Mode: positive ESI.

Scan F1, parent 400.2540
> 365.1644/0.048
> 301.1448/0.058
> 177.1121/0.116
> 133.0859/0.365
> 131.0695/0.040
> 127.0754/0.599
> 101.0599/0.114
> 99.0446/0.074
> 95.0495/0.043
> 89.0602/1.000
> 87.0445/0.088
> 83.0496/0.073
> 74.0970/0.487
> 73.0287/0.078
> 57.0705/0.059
Tentative composition C17H38NO9+. RT = 3.9 min.
Annotated peaks: 57.0705: C4H9+ | 73.0287: C3H5O2+ | 83.0496: C5H7O+ | 87.0445: C4H7O2+ | 89.0602: C4H9O2+ | 95.0495: C6H7O+ | 99.0446: C5H7O2+ | 101.0599: C5H9O2+ | 127.0754: C7H11O2+ | 133.0859: C6H13O3+ | 177.1121: C8H17O4+

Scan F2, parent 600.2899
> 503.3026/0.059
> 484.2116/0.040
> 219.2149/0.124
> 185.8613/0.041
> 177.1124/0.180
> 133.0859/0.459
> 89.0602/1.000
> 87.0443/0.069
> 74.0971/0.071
Tentatively O=S(=O)(O)OCCOCCOCCOCCOCCOCCOCCOCCOCCOCCOCCO (C22H46O15S, [M+NH4]+). RT = 3.8 min.
Chance of each structure for C22H46O15S [M+NH4]+: O=S(=O)(O)OCCOCCOCCOCCOCCOCCOCCOCCOCCOCCOCCO, p=0.63 | not listed, p=0.37
Annotated peaks: 87.0443: C4H7O2+ | 89.0602: C4H9O2+ | 133.0859: C6H13O3+ | 177.1124: C8H17O4+

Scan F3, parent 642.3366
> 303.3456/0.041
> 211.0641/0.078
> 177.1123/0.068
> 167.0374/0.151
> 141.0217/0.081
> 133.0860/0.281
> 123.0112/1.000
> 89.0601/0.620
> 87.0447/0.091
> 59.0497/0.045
Low-mass fragments fit 133.0860 C6H13O3+, 89.0601 C4H9O2+, 87.0447 C4H7O2+. Often a marker: 133.0860 (polyethylene glycol unit), 89.0601 (polyethylene glycol unit); isomers are possible. RT = 3.9 min

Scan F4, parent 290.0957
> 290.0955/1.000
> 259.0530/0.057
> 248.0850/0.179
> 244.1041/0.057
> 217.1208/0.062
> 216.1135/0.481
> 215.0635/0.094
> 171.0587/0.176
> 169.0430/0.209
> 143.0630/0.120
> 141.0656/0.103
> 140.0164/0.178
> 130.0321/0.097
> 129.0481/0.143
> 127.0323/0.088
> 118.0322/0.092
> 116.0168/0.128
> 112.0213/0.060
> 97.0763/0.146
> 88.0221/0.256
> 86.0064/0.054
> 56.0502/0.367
Tentatively Cc1c(N2CSCC2=O)c(=O)n(-c2ccccc2)n1C (C14H15N3O2S, [M+H]+). RT = 3.9 min.
Chance of each structure for C14H15N3O2S [M+H]+: Cc1c(N2CSCC2=O)c(=O)n(-c2ccccc2)n1C, p=0.60 | not listed, p=0.40
Annotated peaks: 56.0502: C3H6N+ | 86.0064: C3H4NS+ | 88.0221: C3H6NS+ | 97.0763: C5H9N2+ (C9H7NO2S lost) | 112.0213: C5H6NS+ (C9H10N2O2 lost) | 116.0168: C4H6NOS+ (C10H10N2O lost) | 118.0322: C4H8NOS+ (C10H8N2O lost) | 127.0323: C5H7N2S+ (C9H9NO2 lost) | 129.0481: C5H9N2S+ (C9H7NO2 lost) | 130.0321: C5H8NOS+ (C9H8N2O lost) | 140.0164: C6H6NOS+ (C8H10N2O lost) | 141.0656: C6H9N2O2+ (C8H7NS lost) | 143.0630: C6H11N2S+ (C8H5NO2 lost) | 169.0430: C7H9N2OS+ (C7H7NO lost) | 171.0587: C7H11N2OS+ (C7H5NO lost) | 215.0635: C12H11N2S+ (C2H5NO2 lost) | 216.1135: C12H14N3O+ (C2H2OS lost) | 217.1208: C12H15N3O+• | 248.0850: C12H14N3OS+ (C2H2O lost) | 290.0955: C14H16N3O2S+ precursor

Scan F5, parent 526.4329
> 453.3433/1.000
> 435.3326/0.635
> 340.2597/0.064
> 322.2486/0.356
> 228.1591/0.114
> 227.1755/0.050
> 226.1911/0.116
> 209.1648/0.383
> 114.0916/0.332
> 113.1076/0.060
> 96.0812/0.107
Low-mass fragments fit 114.0916 C6H12NO+, 113.1076 C6H13N2+, 96.0812 C6H10N+. RT = 3.8 min

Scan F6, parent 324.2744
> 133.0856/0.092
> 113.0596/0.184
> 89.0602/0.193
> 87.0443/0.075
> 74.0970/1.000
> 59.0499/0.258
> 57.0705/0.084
Tentative composition C16H38NO5+. RT = 3.8 min.
Annotated peaks: 57.0705: C4H9+ | 59.0499: C3H7O+ | 87.0443: C4H7O2+ | 89.0602: C4H9O2+ | 113.0596: C6H9O2+ | 133.0856: C6H13O3+ (C10H25NO2 lost)

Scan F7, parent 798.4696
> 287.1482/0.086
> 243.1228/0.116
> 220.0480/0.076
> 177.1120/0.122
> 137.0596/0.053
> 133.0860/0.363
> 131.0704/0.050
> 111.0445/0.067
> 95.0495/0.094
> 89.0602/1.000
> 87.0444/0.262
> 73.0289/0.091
Low-mass fragments fit 133.0860 C6H13O3+, 111.0445 C6H7O2+, 95.0495 C6H7O+, 89.0602 C4H9O2+, 87.0444 C4H7O2+, 73.0289 C3H5O2+. Often a marker: 133.0860 (polyethylene glycol unit), 89.0602 (polyethylene glycol unit); isomers are possible. RT = 3.9 min

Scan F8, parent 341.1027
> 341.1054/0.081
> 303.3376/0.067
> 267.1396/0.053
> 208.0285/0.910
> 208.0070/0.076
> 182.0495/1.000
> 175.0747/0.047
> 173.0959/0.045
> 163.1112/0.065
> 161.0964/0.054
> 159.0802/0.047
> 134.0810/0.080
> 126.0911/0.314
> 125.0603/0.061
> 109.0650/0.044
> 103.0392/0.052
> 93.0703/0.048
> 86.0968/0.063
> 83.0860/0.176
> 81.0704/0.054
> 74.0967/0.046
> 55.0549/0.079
Low-mass fragments fit 134.0810 C5H12NO3+, 126.0911 C7H12NO+, 125.0603 C7H9O2+, 103.0392 C4H7O3+, 86.0968 C5H12N+, 83.0860 C6H11+, 81.0704 C6H9+. RT = 3.9 min

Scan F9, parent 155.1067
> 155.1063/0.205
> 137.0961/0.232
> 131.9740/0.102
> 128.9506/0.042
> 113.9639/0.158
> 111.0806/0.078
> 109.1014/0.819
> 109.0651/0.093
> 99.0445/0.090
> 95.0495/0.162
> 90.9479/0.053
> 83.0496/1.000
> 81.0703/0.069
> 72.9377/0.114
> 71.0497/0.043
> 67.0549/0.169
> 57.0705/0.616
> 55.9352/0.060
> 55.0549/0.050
Likely formula C9H14O2 ([M+H]+, ion C9H15O2+). RT = 3.8 min.
Annotated peaks: 55.0549: C4H7+ (C5H8O2 lost) | 57.0705: C4H9+ (C5H6O2 lost) | 67.0549: C5H7+ (C4H8O2 lost) | 71.0497: C4H7O+ (C5H8O lost) | 81.0703: C6H9+ (C3H6O2 lost) | 83.0496: C5H7O+ (C4H8O lost) | 95.0495: C6H7O+ (C3H8O lost) | 99.0445: C5H7O2+ (C4H8 lost) | 109.0651: C7H9O+ (C2H6O lost) | 109.1014: C8H13+ (CH2O2 lost) | 111.0806: C7H11O+ (C2H4O lost) | 137.0961: C9H13O+ (H2O lost) | 155.1063: C9H15O2+ precursor

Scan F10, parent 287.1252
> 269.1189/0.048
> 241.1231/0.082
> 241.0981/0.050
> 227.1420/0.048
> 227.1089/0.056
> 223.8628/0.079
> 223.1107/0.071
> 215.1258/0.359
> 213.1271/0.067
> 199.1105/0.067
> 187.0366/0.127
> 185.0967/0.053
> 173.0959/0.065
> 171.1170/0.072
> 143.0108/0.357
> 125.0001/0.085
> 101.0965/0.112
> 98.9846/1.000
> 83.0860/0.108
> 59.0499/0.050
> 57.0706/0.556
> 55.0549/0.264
Likely formula C10H23O7P ([M+H]+, ion C10H24O7P+). Class: Organic phosphoric acids and derivatives. RT = 3.8 min.
Chance of each structure for C10H23O7P [M+H]+: CCCCOCCOP(=O)(OCCO)OCCO (in silico), p=0.07 | CCCCOCCOP(=O)(O)OCCOCCO (in silico), p=0.04 | not listed, p=0.89
Annotated peaks: 55.0549: C4H7+ | 57.0706: C4H9+ | 59.0499: C3H7O+ | 83.0860: C6H11+ | 98.9846: H4O4P+ (C10H20O3 lost) | 101.0965: C6H13O+ (C4H11O6P lost) | 125.0001: C2H6O4P+ (C8H18O3 lost) | 143.0108: C2H8O5P+ (C8H16O2 lost) | 187.0366: C4H12O6P+ (C6H12O lost) | 199.1105: C7H20O4P+ (C3H4O3 lost) | 223.1107: C9H20O4P+ (CH2O2 + H2O lost)

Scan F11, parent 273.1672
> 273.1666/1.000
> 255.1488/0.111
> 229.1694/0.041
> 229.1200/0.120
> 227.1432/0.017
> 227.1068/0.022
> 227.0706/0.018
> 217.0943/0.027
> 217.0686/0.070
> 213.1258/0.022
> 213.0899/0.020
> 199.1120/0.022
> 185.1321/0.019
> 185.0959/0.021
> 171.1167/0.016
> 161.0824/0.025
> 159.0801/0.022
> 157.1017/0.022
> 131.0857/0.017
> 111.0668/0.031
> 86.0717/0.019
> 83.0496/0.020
Composition C12H26NaO5+; not identified further. This ion alone may not settle the call. RT = 3.9 min

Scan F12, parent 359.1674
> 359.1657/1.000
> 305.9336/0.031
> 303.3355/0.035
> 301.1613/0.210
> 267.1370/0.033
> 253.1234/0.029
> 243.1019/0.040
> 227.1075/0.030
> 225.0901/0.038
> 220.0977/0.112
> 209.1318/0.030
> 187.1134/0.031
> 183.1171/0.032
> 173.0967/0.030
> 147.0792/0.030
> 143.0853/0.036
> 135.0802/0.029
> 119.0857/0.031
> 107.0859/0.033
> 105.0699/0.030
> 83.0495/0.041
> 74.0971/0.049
Low-mass fragments fit 143.0853 C11H11+, 119.0857 C9H11+, 107.0859 C8H11+, 105.0699 C8H9+, 83.0495 C5H7O+, 74.0971 C4H12N+. RT = 3.9 min

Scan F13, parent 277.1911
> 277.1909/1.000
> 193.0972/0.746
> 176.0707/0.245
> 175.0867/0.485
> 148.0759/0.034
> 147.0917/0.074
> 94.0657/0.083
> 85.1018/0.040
Likely formula C16H24N2O2 ([M+H]+, ion C16H25N2O2+). RT = 3.9 min.
Annotated peaks: 85.1018: C6H13+ (C10H12N2O2 lost) | 94.0657: C6H8N+ (C10H17NO2 lost) | 147.0917: C9H11N2+ (C7H14O2 lost) | 148.0759: C9H10NO+ (C7H15NO lost) | 175.0867: C10H11N2O+ (C6H14O lost) | 176.0707: C10H10NO2+ (C6H15N lost) | 193.0972: C10H13N2O2+ (C6H12 lost) | 277.1909: C16H25N2O2+ precursor

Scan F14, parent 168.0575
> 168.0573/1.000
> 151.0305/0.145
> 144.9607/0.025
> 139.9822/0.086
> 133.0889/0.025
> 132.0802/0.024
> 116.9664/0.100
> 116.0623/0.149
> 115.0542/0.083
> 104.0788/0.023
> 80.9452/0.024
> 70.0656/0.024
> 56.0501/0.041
Likely formula C9H10ClN ([M+H]+, ion C9H11ClN+). RT = 3.9 min.
Chance of each structure for C9H10ClN [M+H]+: 1-(4-chlorophenyl)cyclopropan-1-amine, NC1(c2ccc(Cl)cc2)CC1, p=0.21 | not listed, p=0.79
Annotated peaks: 56.0501: C3H6N+ (C6H5Cl lost) | 70.0656: C4H8N+ (C5H3Cl lost) | 116.0623: C9H8+• | 132.0802: C9H10N+ (HCl lost) | 151.0305: C9H8Cl+ (NH3 lost) | 168.0573: C9H11ClN+ precursor

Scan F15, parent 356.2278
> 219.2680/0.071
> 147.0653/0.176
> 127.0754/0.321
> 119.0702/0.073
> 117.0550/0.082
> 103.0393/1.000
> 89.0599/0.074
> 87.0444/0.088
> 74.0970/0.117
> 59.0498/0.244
Likely formula C15H30O8 ([M+NH4]+, ion C15H34NO8+). RT = 3.9 min.
Annotated peaks: 59.0498: C3H7O+ | 87.0444: C4H7O2+ | 89.0599: C4H9O2+ | 103.0393: C4H7O3+ | 117.0550: C5H9O3+ | 119.0702: C5H11O3+ | 127.0754: C7H11O2+ | 147.0653: C6H11O4+

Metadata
Source given for the study: environmental samples
Mass spectrometer: Q Exactive HF
Preparation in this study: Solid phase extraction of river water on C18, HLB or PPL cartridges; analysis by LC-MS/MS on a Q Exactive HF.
Sample metadata: material: river water dissolved organic matter; extract: HLB solid phase extraction
Dataset: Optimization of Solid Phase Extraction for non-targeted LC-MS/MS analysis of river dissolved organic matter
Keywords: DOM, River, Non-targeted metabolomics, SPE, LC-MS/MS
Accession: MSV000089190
